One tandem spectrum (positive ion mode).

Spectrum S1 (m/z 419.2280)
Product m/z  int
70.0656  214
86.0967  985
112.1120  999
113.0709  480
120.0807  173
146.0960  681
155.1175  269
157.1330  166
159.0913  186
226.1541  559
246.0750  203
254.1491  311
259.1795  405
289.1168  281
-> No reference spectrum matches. No formula scored well. Low-mass fragments fit 159.0913 C10H11N2+, 155.1175 C8H15N2O+, 146.0960 C10H12N+, 120.0807 C8H10N+, 113.0709 C5H9N2O+, 112.1120 C7H14N+, 86.0967 C5H12N+, 70.0656 C4H8N+. Often a marker: 159.0913 (tryptophan immonium), 120.0807 (phenylalanine immonium), 86.0967 (leucine or isoleucine immonium); isomers are possible. Eluted at 7.5 min.

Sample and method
Listed for the study as a whole: Bacteria, Fungi
Instrument: Q Exactive Plus
Preparation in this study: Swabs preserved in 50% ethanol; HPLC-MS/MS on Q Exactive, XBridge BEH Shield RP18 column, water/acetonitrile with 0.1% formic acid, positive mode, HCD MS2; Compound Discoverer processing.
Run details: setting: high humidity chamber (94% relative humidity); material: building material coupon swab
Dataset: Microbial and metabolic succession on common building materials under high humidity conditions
Tags: metabolomics, built environment
Repository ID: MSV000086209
